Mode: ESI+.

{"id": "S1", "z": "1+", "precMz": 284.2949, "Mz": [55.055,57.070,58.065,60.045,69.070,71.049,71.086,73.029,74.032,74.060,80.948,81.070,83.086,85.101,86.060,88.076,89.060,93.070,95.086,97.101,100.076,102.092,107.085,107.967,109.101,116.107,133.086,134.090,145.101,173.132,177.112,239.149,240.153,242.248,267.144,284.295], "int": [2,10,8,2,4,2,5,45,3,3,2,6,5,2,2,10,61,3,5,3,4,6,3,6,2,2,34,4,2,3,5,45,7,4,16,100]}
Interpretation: Ion formula probably C18H38NO+. Some main peaks are unassigned, so the spectrum may be mixed. Eluted at 2258 s.

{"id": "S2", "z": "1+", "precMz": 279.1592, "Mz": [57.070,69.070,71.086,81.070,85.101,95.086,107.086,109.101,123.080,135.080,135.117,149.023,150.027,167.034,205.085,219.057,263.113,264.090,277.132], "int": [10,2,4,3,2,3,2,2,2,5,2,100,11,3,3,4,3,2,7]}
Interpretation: Ion C16H23O4+, likely [M+H]+ of C16H22O4; structure open. Class: Benzene and substituted derivatives. Estimated probability 0.95. Eluted at 2258 s.
Fragment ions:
149.023: C8H5O3+
135.080: C9H11O+
57.070: C4H9+
Possible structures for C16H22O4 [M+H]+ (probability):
Dibutyl phthalate, CCCCOC(=O)c1ccccc1C(=O)OCCCC (0.30)
Diisobutyl phthalate, CC(C)COC(=O)c1ccccc1C(=O)OCC(C)C (0.08)
other (0.62)

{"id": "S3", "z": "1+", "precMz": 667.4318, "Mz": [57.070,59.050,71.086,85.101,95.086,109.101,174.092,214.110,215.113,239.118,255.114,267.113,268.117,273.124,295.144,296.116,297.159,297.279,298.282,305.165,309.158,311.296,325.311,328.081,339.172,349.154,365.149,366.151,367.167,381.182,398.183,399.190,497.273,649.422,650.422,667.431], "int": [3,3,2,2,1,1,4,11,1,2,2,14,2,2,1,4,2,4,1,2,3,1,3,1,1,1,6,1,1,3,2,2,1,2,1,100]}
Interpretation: Precursor loses H2O to 649.422. Low-mass fragments fit 109.101 C8H13+, 95.086 C7H11+, 85.101 C6H13+, 71.086 C5H11+, 59.050 C3H7O+, 57.070 C4H9+. Candidate ion formulas, none certain: C39H59N2O7+ 0.20. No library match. Eluted at 2254 s.

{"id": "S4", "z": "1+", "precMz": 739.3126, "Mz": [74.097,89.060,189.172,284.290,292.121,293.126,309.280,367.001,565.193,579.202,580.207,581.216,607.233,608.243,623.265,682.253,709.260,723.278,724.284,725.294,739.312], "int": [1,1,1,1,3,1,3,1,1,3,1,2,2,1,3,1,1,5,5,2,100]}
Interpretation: Low-mass fragments fit 89.060 C4H9O2+, 74.097 C4H12N+. Commonly read as 89.060 (polyethylene glycol unit), though other structures fit. No confident formula. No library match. Eluted at 2254 s.

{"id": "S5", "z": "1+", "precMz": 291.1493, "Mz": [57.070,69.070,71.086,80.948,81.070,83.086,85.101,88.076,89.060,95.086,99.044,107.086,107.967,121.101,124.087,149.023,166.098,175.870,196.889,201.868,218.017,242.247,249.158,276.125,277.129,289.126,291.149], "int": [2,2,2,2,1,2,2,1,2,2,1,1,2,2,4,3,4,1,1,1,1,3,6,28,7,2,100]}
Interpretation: Low-mass fragments fit 124.087 C6H10N3+, 121.101 C9H13+, 95.086 C7H11+, 89.060 C4H9O2+, 85.101 C6H13+, 83.086 C6H11+, 71.086 C5H11+, 69.070 C5H9+, 57.070 C4H9+. Candidate ion formulas, none certain: C19H19N2O+ 0.20. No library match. Eluted at 2258 s.

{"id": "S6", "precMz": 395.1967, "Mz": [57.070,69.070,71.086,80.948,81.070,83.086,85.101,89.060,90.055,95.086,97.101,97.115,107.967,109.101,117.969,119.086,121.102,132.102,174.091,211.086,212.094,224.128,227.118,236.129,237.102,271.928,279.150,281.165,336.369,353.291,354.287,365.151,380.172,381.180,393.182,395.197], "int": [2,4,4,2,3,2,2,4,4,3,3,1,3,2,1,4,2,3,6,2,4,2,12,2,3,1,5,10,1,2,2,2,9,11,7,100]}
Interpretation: Ion C23H27N2O4+, likely [M+H]+ of C23H26N2O4; structure open. Estimated probability 0.85. Eluted at 2259 s.
Fragment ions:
395.197: precursor
381.180: C22H25N2O4+ loss of CH2
380.172: C22H24N2O4+•
365.151: C21H21N2O4+ loss of C2H6
281.165: C18H21N2O+
279.150: C18H19N2O+
237.102: C15H13N2O+
236.129: C13H18NO3+
227.118: C14H15N2O+
224.128: C12H18NO3+
212.094: C13H12N2O+•
211.086: C13H11N2O+
174.091: C11H12NO+
132.102: C6H14NO2+
121.102: C9H13+
119.086: C9H11+
109.101: C8H13+
97.101: C7H13+
95.086: C7H11+
90.055: C3H8NO2+
85.101: C6H13+
83.086: C6H11+
81.070: C6H9+
71.086: C5H11+
69.070: C5H9+
57.070: C4H9+

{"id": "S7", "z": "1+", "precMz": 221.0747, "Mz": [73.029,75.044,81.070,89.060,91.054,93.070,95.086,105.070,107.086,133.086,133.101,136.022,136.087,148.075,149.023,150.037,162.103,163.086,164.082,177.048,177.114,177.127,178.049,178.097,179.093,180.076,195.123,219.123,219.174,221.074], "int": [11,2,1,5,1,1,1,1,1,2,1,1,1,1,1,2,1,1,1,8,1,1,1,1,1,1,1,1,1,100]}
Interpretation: The ion is C11H13N2OS+. Eluted at 2255 s.

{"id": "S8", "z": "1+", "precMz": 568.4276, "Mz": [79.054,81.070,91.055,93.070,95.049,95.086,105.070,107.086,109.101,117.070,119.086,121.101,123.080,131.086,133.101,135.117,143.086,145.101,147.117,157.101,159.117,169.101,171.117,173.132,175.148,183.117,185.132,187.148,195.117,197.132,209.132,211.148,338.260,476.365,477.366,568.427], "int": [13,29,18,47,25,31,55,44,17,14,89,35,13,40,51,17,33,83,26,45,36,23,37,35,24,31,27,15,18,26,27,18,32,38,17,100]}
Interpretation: Low-mass fragments fit 173.132 C13H17+, 171.117 C13H15+, 169.101 C13H13+, 159.117 C12H15+, 157.101 C12H13+, 147.117 C11H15+, 145.101 C11H13+, 143.086 C11H11+, 135.117 C10H15+, 133.101 C10H13+, 131.086 C10H11+, 121.101 C9H13+, 119.086 C9H11+, 117.070 C9H9+, 109.101 C8H13+, 107.086 C8H11+, 105.070 C8H9+, 95.086 C7H11+, 95.049 C6H7O+, 93.070 C7H9+, 91.055 C7H7+, 81.070 C6H9+, 79.054 C6H7+. Commonly read as 91.055 (benzyl or tropylium), though other structures fit. Candidate ion formulas, none certain: C36H59NO2P+ 0.11. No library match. Eluted at 2257 s.

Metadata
Species: Mitragyna speciosa
Instrument: Q Exactive Plus
Material: leaf
Strain: red vein
Method: positive mode, Q Exactive Plus
Dataset: Mitragyna speciosa alkaloid fraction from MeOH crude extract
